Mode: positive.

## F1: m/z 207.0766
93.0701 (3)
95.0858 (2)
108.0809 (2)
119.0857 (2)
136.0759 (3)
147.1170 (2)
149.0962 (4)
161.1327 (2)
162.0551 (2)
164.0707 (98) <C9H10NO2+ (loss of HNCO)>
180.0656 (2)
189.1274 (5)
189.1639 (7)
207.0766 (100) <precursor>
Call: Ion formula probably C10H11N2O3+. May be an in-source fragment. Eluted at 693 s.

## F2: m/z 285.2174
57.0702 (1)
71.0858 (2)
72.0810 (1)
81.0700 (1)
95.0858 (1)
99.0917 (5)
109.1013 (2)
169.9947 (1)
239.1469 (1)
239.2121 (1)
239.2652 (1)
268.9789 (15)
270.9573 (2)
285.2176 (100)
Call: Fragments with one fitting formula: 109.1013 C8H13+, 99.0917 C5H11N2+, 95.0858 C7H11+, 81.0700 C6H9+, 72.0810 C4H10N+, 71.0858 C5H11+, 57.0702 C4H9+. No confident formula. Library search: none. Eluted at 696 s.

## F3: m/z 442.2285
97.1013 (7) <C7H13+>
100.1040 (4)
111.0988 (4)
125.0961 (15) <C8H13O+>
126.8816 (3)
147.0700 (3)
189.1124 (34) <C9H17O4+>
198.1125 (8) <C10H16NO3+>
227.1280 (74) <C12H19O4+>
245.1387 (100) <C12H21O5+>
311.2378 (4)
407.1905 (4) <C18H31O10+ (loss of H2O + NH3)>
Call: Tentatively the lipid MGMG 9:1;O2 (C18H32O11, [M+NH4]+). Eluted at 696 s.

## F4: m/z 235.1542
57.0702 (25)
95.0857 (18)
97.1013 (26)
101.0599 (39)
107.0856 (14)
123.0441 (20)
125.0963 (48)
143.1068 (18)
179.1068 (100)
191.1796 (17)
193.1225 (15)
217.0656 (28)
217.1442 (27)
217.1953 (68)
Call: Ion formula probably C11H23O5+. Eluted at 697 s.

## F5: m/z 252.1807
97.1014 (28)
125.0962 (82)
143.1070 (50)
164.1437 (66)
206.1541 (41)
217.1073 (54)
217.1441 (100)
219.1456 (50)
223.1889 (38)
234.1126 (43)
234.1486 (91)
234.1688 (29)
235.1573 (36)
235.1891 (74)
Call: Ion formula probably C11H26NO5+. Eluted at 697 s.

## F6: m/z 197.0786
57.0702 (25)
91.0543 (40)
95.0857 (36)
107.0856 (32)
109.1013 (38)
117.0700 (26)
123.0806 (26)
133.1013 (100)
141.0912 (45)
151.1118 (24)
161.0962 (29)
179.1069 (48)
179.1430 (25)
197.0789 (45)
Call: Ion formula C8H14NaO4+; adduct and structure open. Another ion of the same compound would help confirm this. Eluted at 700 s.

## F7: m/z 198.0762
67.0544 (4) <C5H7+>
84.0444 (2)
86.0601 (9) <C4H8NO+>
95.0493 (4) <C6H7O+>
96.0445 (2)
109.1012 (3)
114.0551 (10) <C5H8NO2+ (loss of C4H4O2)>
134.1047 (2)
138.0551 (88) <C7H8NO2+ (loss of C2H4O2)>
138.0914 (3)
142.0500 (7) <C6H8NO3+ (loss of C3H4O)>
152.1072 (12)
166.0500 (100) <C8H8NO3+ (loss of CH4O)>
170.1177 (13)
Call: Likely formula C9H11NO4 ([M+H]+, ion C9H12NO4+). Eluted at 702 s.

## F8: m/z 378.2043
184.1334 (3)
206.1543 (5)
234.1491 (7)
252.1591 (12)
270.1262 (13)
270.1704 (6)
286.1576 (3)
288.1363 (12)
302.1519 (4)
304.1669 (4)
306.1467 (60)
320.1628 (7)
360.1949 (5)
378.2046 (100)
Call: Ranked ion formulas (unconfirmed): C17H33NO6P+, score 0.69; C22H29NNaO3+, score 0.09. The first would be C17H32NO6P as [M+H]+. Assuming C17H33NO6P+: fragment formulas: 360.1949 C17H31NO5P+, 320.1628 C14H27NO5P+, 306.1467 C13H25NO5P+, 304.1669 C14H27NO4P+, 302.1519 C14H25NO4P+, 288.1363 C13H23NO4P+, 286.1576 C14H25NO3P+, 252.1591 C14H22NO3+, 234.1491 C14H20NO2+, 206.1543 C13H20NO+, 184.1334 C10H18NO2+. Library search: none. Eluted at 703 s.

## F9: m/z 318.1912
88.9141 (7)
99.0443 (17) <C5H7O2+>
121.1012 (15)
159.0807 (69) <C11H11O+>
183.1019 (10) <C10H15O3+>
219.1020 (17) <C13H15O3+ (loss of C2H13NO3)>
246.0356 (20)
247.1331 (16) <C15H19O3+ (loss of H9NO3)>
258.9996 (7)
260.0515 (15)
265.1437 (100) <C15H21O4+ (loss of 2 H2O + NH3)>
283.0642 (12)
283.1540 (31) <C15H23O5+ (loss of H2O + NH3)>
304.1677 (9)
Call: Ion formula probably C15H28NO6+. The call may need more than this one scan. Eluted at 707 s.

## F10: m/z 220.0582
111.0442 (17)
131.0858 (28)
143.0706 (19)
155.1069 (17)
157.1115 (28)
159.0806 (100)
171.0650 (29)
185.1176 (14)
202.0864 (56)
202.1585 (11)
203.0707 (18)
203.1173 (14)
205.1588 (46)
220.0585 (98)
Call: Ion formula C9H11NNaO4+; adduct and structure open. Another ion of the same compound would help confirm this. Eluted at 707 s.

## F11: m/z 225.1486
95.0857 (34) <C7H11+>
99.0442 (32) <C5H7O2+>
109.1015 (31) <C8H13+>
121.1013 (69)
123.0807 (40) <C8H11O+>
139.1120 (35) <C9H15O+ (loss of C4H6O2)>
149.0963 (56) <C10H13O+ (loss of C3H8O2)>
155.0704 (32) <C8H11O3+ (loss of C5H10)>
167.1070 (41) <C10H15O2+ (loss of C3H6O)>
179.1434 (66) <C12H19O+ (loss of CH2O2)>
189.1278 (45) <C13H17O+ (loss of 2 H2O)>
207.1383 (100) <C13H19O2+ (loss of H2O)>
207.1858 (99)
225.1485 (64) <precursor>
Call: Likely formula C13H20O3 ([M+H]+, ion C13H21O3+). Eluted at 708 s.

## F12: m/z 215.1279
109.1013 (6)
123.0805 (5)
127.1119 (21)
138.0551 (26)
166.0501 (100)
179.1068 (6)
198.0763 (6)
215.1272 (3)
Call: Ion formula C11H19O4+; adduct and structure open. This scan alone may not settle the call. Much of the strong signal is not assigned to this ion. Eluted at 709 s.

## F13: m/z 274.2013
74.0237 (30)
123.0805 (15) <C8H11O+>
123.1169 (31) <C9H15+>
125.0963 (17) <C8H13O+>
133.1014 (16) <C10H13+>
160.0606 (40) <C6H10NO4+>
187.1331 (96) <C10H19O3+ (loss of C4H9NO)>
196.1334 (100) <C11H18NO2+ (loss of C3H10O2)>
201.1487 (16) <C11H21O3+ (loss of C3H7NO)>
203.1280 (16) <C10H19O4+ (loss of C4H9N)>
207.1383 (30) <C13H19O2+ (loss of CH9NO2)>
214.1440 (66) <C11H20NO3+ (loss of C3H8O)>
228.1598 (68) <C12H22NO3+ (loss of C2H6O)>
239.1282 (15)
Call: Ion formula probably C14H28NO4+. Eluted at 711 s.

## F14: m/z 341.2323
51.0656 (3)
57.0701 (4)
67.0545 (8) <C5H7+>
91.0574 (6)
94.9387 (3)
109.1013 (88) <C8H13+>
127.1120 (34) <C8H15O+>
133.1015 (4)
135.1168 (10) <C10H15+>
145.1224 (26) <C8H17O2+>
149.0963 (7) <C10H13O+>
161.0963 (6) <C11H13O+>
179.1069 (23) <C11H15O2+>
197.1174 (100) <C11H17O3+>
Call: Likely formula C19H32O5 ([M+H]+, ion C19H33O5+). Eluted at 714 s.

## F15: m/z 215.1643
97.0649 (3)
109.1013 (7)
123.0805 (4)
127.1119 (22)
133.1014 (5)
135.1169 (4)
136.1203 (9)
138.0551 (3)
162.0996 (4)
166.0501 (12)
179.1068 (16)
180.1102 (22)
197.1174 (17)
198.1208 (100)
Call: Ion formula C12H23O3+; adduct and structure open. This scan alone may not settle the call. Much of the strong signal is not assigned to this ion. Eluted at 716 s.

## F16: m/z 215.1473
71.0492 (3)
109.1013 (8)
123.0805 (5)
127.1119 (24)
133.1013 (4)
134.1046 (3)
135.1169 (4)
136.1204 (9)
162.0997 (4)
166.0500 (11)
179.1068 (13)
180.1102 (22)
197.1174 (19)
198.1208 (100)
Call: Ion formula C11H20NO3+; adduct and structure open. The selected precursor is its M+1 isotope peak. Eluted at 718 s.

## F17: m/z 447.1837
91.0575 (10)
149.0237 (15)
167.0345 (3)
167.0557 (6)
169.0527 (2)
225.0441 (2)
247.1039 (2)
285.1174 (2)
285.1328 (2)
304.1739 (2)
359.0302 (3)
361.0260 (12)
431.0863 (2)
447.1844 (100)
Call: Ion formula C18H32NaO11+; adduct and structure open. Another ion of the same compound would help confirm this. Eluted at 719 s.

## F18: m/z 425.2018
97.1013 (10) <C7H13+>
125.0964 (22) <C8H13O+>
183.1074 (3)
189.1124 (38) <C9H17O4+>
197.0008 (3)
197.1176 (5) <C11H17O3+>
219.1120 (10)
227.1280 (100) <C12H19O4+>
245.1388 (97) <C12H21O5+>
296.9363 (3)
305.9822 (3)
319.2274 (4)
327.2636 (3)
415.9681 (3)
Call: Tentatively the lipid MGMG 9:1;O2 (C18H32O11, [M+H]+). Eluted at 719 s.

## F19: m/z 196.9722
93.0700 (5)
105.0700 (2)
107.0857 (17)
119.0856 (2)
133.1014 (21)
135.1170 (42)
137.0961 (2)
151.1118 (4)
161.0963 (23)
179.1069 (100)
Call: No confident formula. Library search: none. Eluted at 720 s.

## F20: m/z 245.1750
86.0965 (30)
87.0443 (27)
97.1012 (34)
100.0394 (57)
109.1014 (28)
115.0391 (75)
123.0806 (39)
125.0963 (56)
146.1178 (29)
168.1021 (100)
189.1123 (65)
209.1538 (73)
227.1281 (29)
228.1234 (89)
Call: Mass differences fit 2 H2O to 209.1538, C4H8 to 189.1123. Fragments with one fitting formula: 125.0963 C8H13O+, 115.0391 C5H7O3+, 109.1014 C8H13+, 97.1012 C7H13+, 87.0443 C4H7O2+, 86.0965 C5H12N+. No confident formula. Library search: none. Eluted at 720 s.

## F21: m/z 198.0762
67.0544 (3)
95.0493 (4) <C6H7O+>
107.0856 (6) <C8H11+ (loss of CHNO4)>
108.0890 (12)
109.1014 (4)
134.1047 (15)
136.1204 (31)
138.0552 (83) <C7H8NO2+ (loss of C2H4O2)>
152.1153 (4)
162.0997 (17)
163.1118 (4)
166.0501 (100) <C8H8NO3+ (loss of CH4O)>
170.0369 (6)
180.1102 (76)
Call: Likely formula C9H11NO4 ([M+H]+, ion C9H12NO4+). Eluted at 723 s.

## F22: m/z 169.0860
81.0700 (17) <C6H9+ (loss of C3H4O3)>
93.0700 (17) <C7H9+ (loss of C2H4O3)>
95.0856 (11) <C7H11+ (loss of C2H2O3)>
107.0856 (54) <C8H11+ (loss of CH2O3)>
109.0649 (24) <C7H9O+ (loss of C2H4O2)>
109.1013 (65)
111.0806 (86) <C7H11O+ (loss of C2H2O2)>
123.0805 (11) <C8H11O+ (loss of CH2O2)>
123.1169 (28)
127.1119 (100)
133.1013 (15)
137.0599 (18) <C8H9O2+ (loss of CH4O)>
151.1120 (37)
169.0862 (8) <precursor>
Call: Likely formula C9H12O3 ([M+H]+, ion C9H13O3+). Eluted at 723 s.

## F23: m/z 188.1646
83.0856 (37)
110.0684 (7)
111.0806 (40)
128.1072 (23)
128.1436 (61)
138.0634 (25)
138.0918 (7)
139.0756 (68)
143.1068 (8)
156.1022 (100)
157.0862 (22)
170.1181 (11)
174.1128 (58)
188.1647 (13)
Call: Likely formula C10H21NO2 ([M+H]+, ion C10H22NO2+). Much of the strong signal is not assigned to this ion. Eluted at 726 s.

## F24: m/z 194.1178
82.9333 (2)
101.0598 (3) <C5H9O2+ (loss of C6H7N)>
106.0652 (2) <C7H8N+ (loss of C4H8O2)>
117.0546 (5)
131.0856 (2)
141.9705 (10)
142.9785 (9)
147.9572 (3)
148.1122 (37) <C10H14N+ (loss of CH2O2)>
166.1228 (59) <C10H16NO+ (loss of CO)>
170.9733 (32)
176.1068 (3) <C11H14NO+ (loss of H2O)>
176.1435 (9)
194.1178 (100) <precursor>
Call: Likely formula C11H15NO2 ([M+H]+, ion C11H16NO2+). Eluted at 726 s.

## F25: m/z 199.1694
55.0546 (11) <C4H7+>
69.0701 (85) <C5H9+>
83.0856 (19) <C6H11+>
107.0856 (12) <C8H11+ (loss of C4H12O2)>
111.1170 (100) <C8H15+ (loss of C4H8O2)>
121.1014 (12)
123.0806 (11)
135.0805 (11)
139.0756 (18)
139.1119 (35) <C9H15O+ (loss of C3H8O)>
153.0912 (11)
163.1482 (14) <C12H19+ (loss of 2 H2O)>
181.0862 (11)
199.1694 (12) <precursor>
Call: Likely formula C12H22O2 ([M+H]+, ion C12H23O2+). Eluted at 728 s.
Chance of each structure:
- 5-Dodecanolide, CCCCCCCC1CCCC(=O)O1 as [M+H]+ 0.10
- 12-Hydroxy lauric acid, O=C(O)CCCCCCCCCCCO as [M+H-H2O]+ 0.04
- something else 0.86

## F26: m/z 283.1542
99.0443 (50) <C5H7O2+>
109.0649 (11) <C7H9O+>
121.0650 (12) <C8H9O+>
121.1014 (13)
123.0807 (11) <C8H11O+>
137.0963 (15) <C9H13O+>
149.0964 (38) <C10H13O+>
165.0914 (14) <C10H13O2+>
183.1019 (22) <C10H15O3+>
205.1228 (28) <C13H17O2+ (loss of C2H6O3)>
229.1228 (11) <C15H17O2+ (loss of 3 H2O)>
247.1331 (45) <C15H19O3+ (loss of 2 H2O)>
265.1436 (100) <C15H21O4+ (loss of H2O)>
283.1539 (19) <precursor>
Call: Ion formula C15H23O5+; adduct and structure open. This scan alone may not settle the call. Eluted at 730 s.

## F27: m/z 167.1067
93.0700 (15) <C7H9+ (loss of C3H6O2)>
97.0286 (9) <C5H5O2+ (loss of C5H10)>
105.0336 (7) <C7H5O+ (loss of C3H10O)>
107.0856 (25) <C8H11+ (loss of C2H4O2)>
109.0649 (13) <C7H9O+ (loss of C3H6O)>
111.0207 (19)
111.0805 (13) <C7H11O+ (loss of C3H4O)>
121.0650 (7) <C8H9O+ (loss of C2H6O)>
121.1013 (27)
139.0755 (32) <C8H11O2+ (loss of C2H4)>
149.0451 (8)
149.0963 (30) <C10H13O+ (loss of H2O)>
149.1327 (14)
167.1069 (100) <precursor>
Call: Likely formula C10H14O2 ([M+H]+, ion C10H15O2+). Eluted at 732 s.

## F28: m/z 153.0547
93.0336 (13) <C6H5O+ (loss of C2H4O2)>
93.0700 (24)
97.0649 (19) <C6H9O+ (loss of C2O2)>
107.0856 (29)
109.1013 (23)
111.0441 (100) <C6H7O2+ (loss of C2H2O)>
111.0805 (15)
121.0285 (14) <C7H5O2+ (loss of CH4O)>
125.0598 (89) <C7H9O2+ (loss of CO)>
125.0962 (16)
135.0441 (12) <C8H7O2+ (loss of H2O)>
135.0805 (19)
135.1169 (31)
153.0547 (78) <precursor>
Call: Likely formula C8H8O3 ([M+H]+, ion C8H9O3+). Eluted at 733 s.

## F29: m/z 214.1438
107.0857 (4)
133.1013 (3)
135.1170 (11) <C10H15+ (loss of CH5NO3)>
141.0008 (6)
153.0911 (4)
154.0863 (4)
158.0269 (5)
161.0963 (4) <C11H13O+ (loss of 2 H2O + NH3)>
168.1023 (6) <C9H14NO2+ (loss of C2H6O)>
179.1069 (25) <C11H15O2+ (loss of H2O + NH3)>
182.0815 (4)
196.1332 (3)
197.1174 (100) <C11H17O3+ (loss of NH3)>
214.1436 (3) <precursor>
Call: [M+NH4]+ of C11H16O3, probably Loliolide, CC1(C)CC(O)CC2(C)OC(=O)C=C12. Eluted at 733 s.
Chance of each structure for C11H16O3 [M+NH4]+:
- Loliolide, CC1(C)CC(O)CC2(C)OC(=O)C=C12 0.74
- 8-hydroxy-5,5-dimethyl-4-oxatricyclo[5.2.1.02,6]decan-3-one, CC1(C)OC(=O)C2C3CC(O)C(C3)C21 0.07
- something else 0.19

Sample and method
Listed for the study as a whole: Synechococcus, environmental samples
Acquired on: Q Exactive HF
Preparation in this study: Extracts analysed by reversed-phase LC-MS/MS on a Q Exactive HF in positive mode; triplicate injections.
Sample metadata: material: algae extract; method: positive mode LC-MS/MS, Q Exactive HF
Project: DOM Interlab-LCMS 2021 - Lab24
Tags: InterLab Study, DOM
MassIVE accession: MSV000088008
